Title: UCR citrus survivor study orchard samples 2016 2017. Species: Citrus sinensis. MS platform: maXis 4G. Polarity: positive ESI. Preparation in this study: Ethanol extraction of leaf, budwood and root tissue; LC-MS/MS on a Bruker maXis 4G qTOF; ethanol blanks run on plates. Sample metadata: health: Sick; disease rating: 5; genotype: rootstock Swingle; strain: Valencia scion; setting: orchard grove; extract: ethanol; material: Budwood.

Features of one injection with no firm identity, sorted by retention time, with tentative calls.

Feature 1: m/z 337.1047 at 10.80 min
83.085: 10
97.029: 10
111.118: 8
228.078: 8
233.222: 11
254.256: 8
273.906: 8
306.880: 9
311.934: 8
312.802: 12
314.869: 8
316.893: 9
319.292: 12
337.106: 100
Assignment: Tentative composition C18H18NaO5+. A better scan would help confirm this.

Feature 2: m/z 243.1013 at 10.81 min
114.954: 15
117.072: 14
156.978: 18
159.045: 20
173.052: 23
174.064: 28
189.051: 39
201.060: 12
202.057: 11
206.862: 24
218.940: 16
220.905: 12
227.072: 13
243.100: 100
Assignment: Ion formula C15H15O3+; adduct and structure open. A better scan would help confirm this.

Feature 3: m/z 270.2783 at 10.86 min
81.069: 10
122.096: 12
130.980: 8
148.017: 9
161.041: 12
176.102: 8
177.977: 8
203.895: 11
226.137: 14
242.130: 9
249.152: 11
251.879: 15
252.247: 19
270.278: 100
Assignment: Tentative composition C17H36NO+. A better scan would help confirm this.

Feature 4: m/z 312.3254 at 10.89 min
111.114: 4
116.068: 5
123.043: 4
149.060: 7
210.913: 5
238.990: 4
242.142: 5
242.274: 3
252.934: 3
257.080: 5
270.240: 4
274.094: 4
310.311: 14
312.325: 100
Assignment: Tentative composition C20H42NO+.

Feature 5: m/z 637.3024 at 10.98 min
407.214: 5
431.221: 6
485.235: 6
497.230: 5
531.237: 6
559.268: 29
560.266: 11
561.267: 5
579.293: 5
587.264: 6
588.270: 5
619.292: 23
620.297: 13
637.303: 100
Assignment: Tentative composition C37H41N4O6+. A better scan would help confirm this. Confidence 0.82.

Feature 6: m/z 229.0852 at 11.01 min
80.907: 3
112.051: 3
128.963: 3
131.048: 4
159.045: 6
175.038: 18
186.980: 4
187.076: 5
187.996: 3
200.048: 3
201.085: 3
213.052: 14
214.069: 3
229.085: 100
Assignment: Tentative composition C14H13O3+.

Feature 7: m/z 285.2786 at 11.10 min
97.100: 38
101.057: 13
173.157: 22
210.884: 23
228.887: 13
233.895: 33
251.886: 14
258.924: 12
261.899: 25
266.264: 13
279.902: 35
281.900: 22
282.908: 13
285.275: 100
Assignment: By mass alone: 97.100 C7H13+.

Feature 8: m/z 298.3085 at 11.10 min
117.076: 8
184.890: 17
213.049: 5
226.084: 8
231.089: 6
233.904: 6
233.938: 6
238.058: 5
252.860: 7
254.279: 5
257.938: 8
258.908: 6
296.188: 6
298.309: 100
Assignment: Tentative composition C19H40NO+. A better scan would help confirm this.

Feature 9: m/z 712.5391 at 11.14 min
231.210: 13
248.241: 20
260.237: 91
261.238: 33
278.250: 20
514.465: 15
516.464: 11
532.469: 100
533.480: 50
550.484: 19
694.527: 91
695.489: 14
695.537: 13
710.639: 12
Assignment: A weak lead: HexCer 34:3;O3, C40H73NO9, [M+H]+. Confidence 0.66.

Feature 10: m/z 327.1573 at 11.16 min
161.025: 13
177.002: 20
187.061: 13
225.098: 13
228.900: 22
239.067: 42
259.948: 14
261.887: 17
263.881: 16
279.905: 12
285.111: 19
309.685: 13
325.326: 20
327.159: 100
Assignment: Tentative composition C20H23O4+. A better scan would help confirm this. Much of the strong signal is not assigned to this ion.

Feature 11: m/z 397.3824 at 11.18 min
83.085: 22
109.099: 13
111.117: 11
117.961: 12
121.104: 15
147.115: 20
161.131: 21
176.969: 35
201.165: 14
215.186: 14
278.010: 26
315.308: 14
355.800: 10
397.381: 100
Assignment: Tentative composition C29H49+. A better scan would help confirm this.

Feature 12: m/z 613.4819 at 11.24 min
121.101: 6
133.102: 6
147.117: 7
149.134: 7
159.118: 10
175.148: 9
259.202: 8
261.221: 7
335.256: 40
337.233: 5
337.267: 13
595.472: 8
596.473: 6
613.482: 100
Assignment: Likely formula C39H64O5 ([M+H]+, ion C39H65O5+). Likely class: Glycerolipids. Confidence 0.93.

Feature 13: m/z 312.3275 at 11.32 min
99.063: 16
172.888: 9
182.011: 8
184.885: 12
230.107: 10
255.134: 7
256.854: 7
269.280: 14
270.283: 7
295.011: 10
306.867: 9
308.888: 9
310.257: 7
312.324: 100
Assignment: Tentative composition C20H42NO+. A better scan would help confirm this.

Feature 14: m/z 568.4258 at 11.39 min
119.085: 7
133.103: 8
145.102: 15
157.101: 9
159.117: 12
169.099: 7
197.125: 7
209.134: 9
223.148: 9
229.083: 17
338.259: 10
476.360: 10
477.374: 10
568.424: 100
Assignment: By mass alone: 159.117 C12H15+, 145.102 C11H13+, 119.085 C9H11+.

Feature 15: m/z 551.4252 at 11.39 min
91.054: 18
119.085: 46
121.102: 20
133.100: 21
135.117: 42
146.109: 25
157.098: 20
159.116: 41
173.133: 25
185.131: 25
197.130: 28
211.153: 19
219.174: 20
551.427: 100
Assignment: Ion formula C40H55O+; adduct and structure open. Likely class: Prenol lipids. Confidence 1.00.
Ranked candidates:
- Lutein, CC(C=CC=C(C)C=CC1=C(C)CC(O)CC1(C)C)=CC=CC=C(C)C=CC=C(C)C=CC1C(C)=CC(O)CC1(C)C as [M+H-H2O]+: 30%
- CC(C=CC=C(C)C=CC1=C(C)CC=CC1(C)C)=CC=CC=C(C)C=CC=C(C)C=CC12OC1(C)CCCC2(C)C as [M+H]+ (in silico): 5%
- beta-Cryptoxathin-5',6'-epoxide, CC(C=CC=C(C)C=CC1=C(C)CC(O)CC1(C)C)=CC=CC=C(C)C=CC=C(C)C=CC12OC1(C)CCCC2(C)C as [M+H-H2O]+: 3%
- something else: 62%

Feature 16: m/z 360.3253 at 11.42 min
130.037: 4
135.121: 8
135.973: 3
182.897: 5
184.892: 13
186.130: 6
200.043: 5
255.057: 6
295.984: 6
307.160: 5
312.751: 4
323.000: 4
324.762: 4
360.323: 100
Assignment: Ion formula C22H43NNaO+; adduct and structure open. This ion alone may not settle the call.

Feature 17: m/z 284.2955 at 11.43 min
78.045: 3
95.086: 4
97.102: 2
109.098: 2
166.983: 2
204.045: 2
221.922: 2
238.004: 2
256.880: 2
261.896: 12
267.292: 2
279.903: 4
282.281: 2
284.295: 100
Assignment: Tentative composition C18H38NO+.

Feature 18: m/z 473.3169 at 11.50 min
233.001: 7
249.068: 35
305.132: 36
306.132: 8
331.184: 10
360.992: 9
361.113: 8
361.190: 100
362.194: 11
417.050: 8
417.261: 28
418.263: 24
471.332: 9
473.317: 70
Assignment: Likely formula C29H45O3P ([M+H]+, ion C29H46O3P+). Likely class: Benzene and substituted derivatives. Confidence 0.88.
Ranked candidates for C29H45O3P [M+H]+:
- CC(C)(C)c1ccc(OP(C)(=O)Oc2ccc(C(C)(C)C)cc2C(C)(C)C)c(C(C)(C)C)c1: 25%
- bis(2,4-ditert-butylphenyl) methyl phosphite, COP(Oc1ccc(C(C)(C)C)cc1C(C)(C)C)Oc1ccc(C(C)(C)C)cc1C(C)(C)C: 14%
- Cc1cc(C(C)(C)C)c(OP(O)Oc2ccc(C(C)(C)C)cc2C(C)(C)C)c(C(C)(C)C)c1: 11%
- something else: 50%

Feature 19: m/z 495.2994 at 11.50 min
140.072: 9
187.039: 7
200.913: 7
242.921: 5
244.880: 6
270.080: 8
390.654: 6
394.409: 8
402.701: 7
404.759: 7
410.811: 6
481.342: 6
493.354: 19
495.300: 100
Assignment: Ion formula C29H45NaO3P+; adduct and structure open. This ion alone may not settle the call.

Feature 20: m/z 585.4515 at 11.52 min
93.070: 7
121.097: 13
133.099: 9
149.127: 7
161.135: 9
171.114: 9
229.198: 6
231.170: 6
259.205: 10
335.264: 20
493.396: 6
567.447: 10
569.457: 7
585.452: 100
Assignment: Tentative composition C37H61O5+. A better scan would help confirm this.

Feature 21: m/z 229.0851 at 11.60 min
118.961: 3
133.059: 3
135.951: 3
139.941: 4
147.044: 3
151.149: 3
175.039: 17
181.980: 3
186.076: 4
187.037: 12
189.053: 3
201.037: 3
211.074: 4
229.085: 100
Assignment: Tentative composition C14H13O3+.

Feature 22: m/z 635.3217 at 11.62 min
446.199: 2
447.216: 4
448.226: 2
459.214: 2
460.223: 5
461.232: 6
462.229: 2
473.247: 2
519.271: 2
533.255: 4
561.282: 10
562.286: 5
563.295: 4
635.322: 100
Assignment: Tentative composition C35H48NaO9+. A better scan would help confirm this. Confidence 0.79.

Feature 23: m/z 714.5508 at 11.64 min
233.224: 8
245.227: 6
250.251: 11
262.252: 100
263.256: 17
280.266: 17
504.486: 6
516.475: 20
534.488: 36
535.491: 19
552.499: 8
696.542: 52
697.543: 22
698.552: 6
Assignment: A weak lead: HexCer 34:2;O3, C40H75NO9, [M+H]+. Confidence 0.51.

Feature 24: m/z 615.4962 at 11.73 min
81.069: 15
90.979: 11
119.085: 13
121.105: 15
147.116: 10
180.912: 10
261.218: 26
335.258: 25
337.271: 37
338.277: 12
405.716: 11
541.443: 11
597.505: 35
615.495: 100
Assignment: Ion formula C39H67O5+; adduct and structure open. A better scan would help confirm this.

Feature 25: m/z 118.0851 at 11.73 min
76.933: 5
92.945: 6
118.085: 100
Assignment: Ion formula C5H12NO2+; adduct and structure open. A better scan would help confirm this.

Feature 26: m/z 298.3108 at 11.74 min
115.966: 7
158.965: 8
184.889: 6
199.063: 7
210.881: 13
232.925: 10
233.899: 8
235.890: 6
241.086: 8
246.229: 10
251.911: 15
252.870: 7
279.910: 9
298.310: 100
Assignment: Tentative composition C19H40NO+.

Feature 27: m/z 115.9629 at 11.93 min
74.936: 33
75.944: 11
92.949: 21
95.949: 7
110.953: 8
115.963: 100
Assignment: Likely inorganic or metal-containing ion. A better scan would help confirm this. Confidence 0.65.

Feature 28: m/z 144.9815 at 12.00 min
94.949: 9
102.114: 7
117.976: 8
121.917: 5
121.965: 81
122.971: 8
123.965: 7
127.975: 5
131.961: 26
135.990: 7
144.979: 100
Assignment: Likely inorganic or metal-containing ion. Confidence 0.80.

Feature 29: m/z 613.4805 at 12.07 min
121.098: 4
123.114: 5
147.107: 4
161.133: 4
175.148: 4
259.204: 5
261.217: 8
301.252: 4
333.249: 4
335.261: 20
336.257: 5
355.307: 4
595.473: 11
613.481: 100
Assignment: Tentative composition C39H65O5+.
